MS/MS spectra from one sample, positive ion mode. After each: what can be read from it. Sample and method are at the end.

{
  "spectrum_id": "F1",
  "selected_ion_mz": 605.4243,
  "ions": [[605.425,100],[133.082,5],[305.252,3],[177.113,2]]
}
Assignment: Ion formula C30H62NaO10+; adduct and structure open. Another ion of the same compound would help confirm this. Retention 524 s.

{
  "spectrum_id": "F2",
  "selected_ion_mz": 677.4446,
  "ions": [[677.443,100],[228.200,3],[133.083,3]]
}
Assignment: Ion formula C33H66NaO12+; adduct and structure open. Another ion of the same compound would help confirm this. Retention 532 s.

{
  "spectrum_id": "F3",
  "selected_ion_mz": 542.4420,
  "ions": [[283.264,100,"C18H35O2+"],[215.128,88,"C11H19O4+"],[542.443,33,"precursor"],[284.266,19],[216.131,11],[125.097,3],[285.268,3],[171.102,2],[217.130,2],[197.117,2],[109.103,1]]
}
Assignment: Tentative composition C31H60NO6+. (p = 0.67). Retention 534 s.
Candidates for C31H60NO6 [M]+, with the chance of each: CCCCCCCCCCCCCCCC(=O)OCC[N+](C)(C)CCOC(=O)CCCCCCCC(=O)O (in silico), p=15%; other, p=85%

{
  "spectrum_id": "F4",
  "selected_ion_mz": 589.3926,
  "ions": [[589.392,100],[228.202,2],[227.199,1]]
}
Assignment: Ion formula C29H58NaO10+; adduct and structure open. Another ion of the same compound would help confirm this. Retention 536 s.

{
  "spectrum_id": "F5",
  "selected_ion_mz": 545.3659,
  "ions": [[545.366,100,"precursor"],[283.263,12,"C18H35O2+"],[215.127,12],[284.267,6],[216.133,5],[228.203,4]]
}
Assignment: [M+Na]+ of C27H54O9; a weak lead is CCCCCCCCCCCC(=O)OCCOCCOCCOCCOCCOCCOCCOC or something close to it. Class: Fatty Acyls. Another ion of the same compound would help confirm this. (p = 0.66). Retention 541 s.

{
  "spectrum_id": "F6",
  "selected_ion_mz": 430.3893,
  "ions": [[311.295,100,"C20H39O2+"],[312.297,22],[430.388,9,"precursor"],[428.274,4]]
}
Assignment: [M]+ of C25H52NO4; a weak lead is bis(2-hydroxyethyl)-methyl-(2-octadecanoyloxyethyl)azanium, CCCCCCCCCCCCCCCCCC(=O)OCC[N+](C)(CCO)CCO or something close to it. (p = 0.62). Retention 541 s.
Candidates, with the chance of each: bis(2-hydroxyethyl)-methyl-(2-octadecanoyloxyethyl)azanium, CCCCCCCCCCCCCCCCCC(=O)OCC[N+](C)(CCO)CCO as [M]+, p=62%; 2-(2-prop-2-enoxyethoxy)ethyl octadecanoate, C=CCOCCOCCOC(=O)CCCCCCCCCCCCCCCCC as [M+NH4]+, p=4%; 2-[2-[2-(methylamino)ethoxy]ethoxy]ethyl octadecanoate, CCCCCCCCCCCCCCCCCC(=O)OCCOCCOCCNC as [M+H]+, p=3%; other, p=31%

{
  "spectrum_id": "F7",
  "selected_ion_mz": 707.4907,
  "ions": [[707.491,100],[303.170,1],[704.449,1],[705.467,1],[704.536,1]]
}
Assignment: Tentative composition C35H72NaO12+. Another ion of the same compound would help confirm this. Retention 545 s.

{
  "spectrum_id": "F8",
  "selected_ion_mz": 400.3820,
  "ions": [[311.297,100,"C20H39O2+ loss of C4H11NO"],[312.299,33],[400.380,19,"precursor"],[313.302,4],[311.875,2],[341.305,2]]
}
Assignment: [M]+ of C24H50NO3; a weak lead is 2-hydroxyethyl-dimethyl-(2-octadecanoyloxyethyl)azanium, CCCCCCCCCCCCCCCCCC(=O)OCC[N+](C)(C)CCO or something close to it. (p = 0.59). Retention 547 s.
Candidates for C24H50NO3 [M]+, with the chance of each: 2-hydroxyethyl-dimethyl-(2-octadecanoyloxyethyl)azanium, CCCCCCCCCCCCCCCCCC(=O)OCC[N+](C)(C)CCO, p=59%; other, p=41%

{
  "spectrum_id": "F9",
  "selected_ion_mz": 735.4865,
  "ions": [[735.485,100,"precursor"],[147.102,6,"C7H15O3+"],[256.238,5],[255.236,4]]
}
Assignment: [M+Na]+ of C36H72O13; a weak lead is CCCCCCCCCCCCCC(=O)OCCOCCOCCOCCOCCOCCOCCOCCOCCOCCOCCO or something close to it. Class: Fatty Acyls. Another ion of the same compound would help confirm this. (p = 0.68). Retention 547 s.

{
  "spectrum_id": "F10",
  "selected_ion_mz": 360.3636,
  "ions": [[360.363,100,"precursor"],[268.300,96,"C18H38N+ loss of C7H8"],[269.304,17],[91.054,16,"C7H7+"],[270.305,3],[92.059,2],[136.114,1],[340.359,1]]
}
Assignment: Likely Cetalkonium, CCCCCCCCCCCCCCCC[N+](C)(C)Cc1ccccc1 or a close isomer (C25H46N, [M]+). (p = 0.83). Retention 548 s.
Candidates for C25H46N [M]+, with the chance of each: Cetalkonium, CCCCCCCCCCCCCCCC[N+](C)(C)Cc1ccccc1, p=83%; other, p=17%

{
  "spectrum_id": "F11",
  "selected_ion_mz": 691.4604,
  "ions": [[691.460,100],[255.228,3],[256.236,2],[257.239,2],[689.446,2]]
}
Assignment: Ion formula C34H68NaO12+; adduct and structure open. Another ion of the same compound would help confirm this. Retention 548 s.

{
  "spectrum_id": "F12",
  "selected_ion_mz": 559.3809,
  "ions": [[559.381,100,"precursor"],[557.361,5],[215.124,5,"C9H20NaO4+"],[297.279,5,"C19H37O2+"],[331.176,5,"C14H28NaO7+"]]
}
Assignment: Tentative composition C28H56NaO9+. A better scan would help confirm this. (p = 0.74). Retention 555 s.

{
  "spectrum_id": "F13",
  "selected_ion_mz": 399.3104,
  "ions": [[399.309,100,"precursor"],[311.296,24,"C20H39O2+ loss of CH5NaO3"],[312.298,5]]
}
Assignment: [M+Na]+ of C21H44O5; a weak lead is 2-[2-[2-(2-tridecan-7-yloxyethoxy)ethoxy]ethoxy]ethanol, CCCCCCC(CCCCCC)OCCOCCOCCOCCO or something close to it. Class: Organooxygen compounds. Another ion of the same compound would help confirm this. (p = 0.51). Retention 559 s.

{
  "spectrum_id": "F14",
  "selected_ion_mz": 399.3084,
  "ions": [[311.295,100,"C20H39O2+ loss of CH5NaO3"],[399.307,73,"precursor"],[312.297,19],[313.298,6]]
}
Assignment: [M+Na]+ of C21H44O5; a weak lead is 2-[2-[2-(2-tridecan-7-yloxyethoxy)ethoxy]ethoxy]ethanol, CCCCCCC(CCCCCC)OCCOCCOCCOCCO or something close to it. Class: Organooxygen compounds. Another ion of the same compound would help confirm this. (p = 0.52). Retention 564 s.

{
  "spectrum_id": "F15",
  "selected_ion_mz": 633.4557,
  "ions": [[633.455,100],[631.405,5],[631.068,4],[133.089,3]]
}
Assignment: Ion formula C32H66NaO10+; adduct and structure open. Another ion of the same compound would help confirm this. Retention 567 s.

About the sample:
Species named by the depositors: Homo sapiens
MS platform: maXis
Preparation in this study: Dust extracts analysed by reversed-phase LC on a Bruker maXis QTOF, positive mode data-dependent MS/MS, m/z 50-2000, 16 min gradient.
Health: no asthma
Material: child mattress dust
Dataset: Mattress Dust
Tags: asthma
MassIVE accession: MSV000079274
